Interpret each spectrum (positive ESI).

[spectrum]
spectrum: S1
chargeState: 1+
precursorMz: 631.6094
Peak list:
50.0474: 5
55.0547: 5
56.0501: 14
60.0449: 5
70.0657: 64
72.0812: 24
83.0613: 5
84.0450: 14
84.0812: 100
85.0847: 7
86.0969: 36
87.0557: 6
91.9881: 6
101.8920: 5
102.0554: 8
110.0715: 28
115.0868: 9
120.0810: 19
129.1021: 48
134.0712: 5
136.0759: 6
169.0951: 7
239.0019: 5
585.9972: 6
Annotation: Small ions: 136.0759 C8H10NO+, 120.0810 C8H10N+, 115.0868 C5H11N2O+, 110.0715 C5H8N3+, 102.0554 C4H8NO2+, 87.0557 C3H7N2O+, 86.0969 C5H12N+, 84.0812 C5H10N+, 84.0450 C4H6NO+, 83.0613 C4H7N2+, 72.0812 C4H10N+, 70.0657 C4H8N+, 56.0501 C3H6N+. Often a marker: 120.0810 (phenylalanine immonium), 110.0715 (histidine immonium), 86.0969 (leucine or isoleucine immonium); isomers are possible. Tentative formulas, best first: C41H79N2O2+ (score 0.16, explains 75%). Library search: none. Elutes at 369 s.

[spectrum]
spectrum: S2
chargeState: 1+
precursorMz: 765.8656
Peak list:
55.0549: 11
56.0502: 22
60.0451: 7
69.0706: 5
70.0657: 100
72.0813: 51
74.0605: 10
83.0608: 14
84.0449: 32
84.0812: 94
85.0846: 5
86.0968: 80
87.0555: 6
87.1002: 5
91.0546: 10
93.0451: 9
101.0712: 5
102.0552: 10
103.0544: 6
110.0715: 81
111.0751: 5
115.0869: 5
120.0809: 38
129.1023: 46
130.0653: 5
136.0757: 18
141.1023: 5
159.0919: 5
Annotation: Small ions: 159.0919 C10H11N2+, 120.0809 C8H10N+, 115.0869 C5H11N2O+, 110.0715 C5H8N3+, 103.0544 C8H7+, 102.0552 C4H8NO2+, 93.0451 C5H5N2+, 91.0546 C7H7+, 87.0555 C3H7N2O+, 86.0968 C5H12N+, 84.0812 C5H10N+, 84.0449 C4H6NO+, 83.0608 C4H7N2+, 74.0605 C3H8NO+, 72.0813 C4H10N+, 70.0657 C4H8N+, 69.0706 C5H9+, 60.0451 C2H6NO+, 56.0502 C3H6N+, 55.0549 C4H7+. Often a marker: 120.0809 (phenylalanine immonium), 110.0715 (histidine immonium), 86.0968 (leucine or isoleucine immonium); isomers are possible. Formula: undetermined. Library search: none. Elutes at 365 s.

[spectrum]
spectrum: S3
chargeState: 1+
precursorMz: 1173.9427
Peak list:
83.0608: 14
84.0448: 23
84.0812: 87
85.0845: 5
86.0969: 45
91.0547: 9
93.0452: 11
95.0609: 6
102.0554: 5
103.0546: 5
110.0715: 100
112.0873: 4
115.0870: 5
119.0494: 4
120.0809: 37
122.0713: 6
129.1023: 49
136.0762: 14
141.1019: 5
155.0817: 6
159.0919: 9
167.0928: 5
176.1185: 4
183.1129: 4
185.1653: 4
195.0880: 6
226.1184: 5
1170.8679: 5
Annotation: Small ions: 159.0919 C10H11N2+, 155.0817 C7H11N2O2+, 136.0762 C8H10NO+, 122.0713 C6H8N3+, 120.0809 C8H10N+, 115.0870 C5H11N2O+, 110.0715 C5H8N3+, 102.0554 C4H8NO2+, 95.0609 C5H7N2+, 93.0452 C5H5N2+, 91.0547 C7H7+, 86.0969 C5H12N+, 84.0812 C5H10N+, 84.0448 C4H6NO+, 83.0608 C4H7N2+. Often a marker: 120.0809 (phenylalanine immonium), 110.0715 (histidine immonium), 86.0969 (leucine or isoleucine immonium); isomers are possible. Formula: undetermined. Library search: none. Elutes at 366 s.

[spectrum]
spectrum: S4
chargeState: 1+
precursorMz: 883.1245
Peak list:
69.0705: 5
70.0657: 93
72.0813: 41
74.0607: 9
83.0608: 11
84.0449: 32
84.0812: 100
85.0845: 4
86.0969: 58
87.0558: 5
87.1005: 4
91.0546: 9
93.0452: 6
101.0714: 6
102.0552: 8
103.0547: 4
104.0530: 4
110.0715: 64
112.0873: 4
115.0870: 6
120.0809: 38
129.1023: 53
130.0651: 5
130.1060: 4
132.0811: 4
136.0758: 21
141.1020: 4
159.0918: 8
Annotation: Small ions: 159.0918 C10H11N2+, 120.0809 C8H10N+, 115.0870 C5H11N2O+, 110.0715 C5H8N3+, 102.0552 C4H8NO2+, 101.0714 C4H9N2O+, 93.0452 C5H5N2+, 91.0546 C7H7+, 87.0558 C3H7N2O+, 86.0969 C5H12N+, 84.0812 C5H10N+, 84.0449 C4H6NO+, 83.0608 C4H7N2+, 74.0607 C3H8NO+, 72.0813 C4H10N+, 70.0657 C4H8N+. Often a marker: 120.0809 (phenylalanine immonium), 110.0715 (histidine immonium), 86.0969 (leucine or isoleucine immonium); isomers are possible. Formula: undetermined. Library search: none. Elutes at 366 s.

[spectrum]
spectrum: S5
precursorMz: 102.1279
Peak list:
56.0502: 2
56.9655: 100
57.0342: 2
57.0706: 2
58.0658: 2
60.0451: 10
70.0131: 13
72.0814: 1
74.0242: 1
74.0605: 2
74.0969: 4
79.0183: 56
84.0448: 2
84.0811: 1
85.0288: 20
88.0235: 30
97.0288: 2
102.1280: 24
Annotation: Ion formula probably C6H16N+. A better scan would help confirm this. Much of the strong signal is not assigned to this ion. Elutes at 450 s.

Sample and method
Instrument: Q Exactive Plus
Run details: run type: blank; method: C8 column, positive mode, Q Exactive Plus
Study: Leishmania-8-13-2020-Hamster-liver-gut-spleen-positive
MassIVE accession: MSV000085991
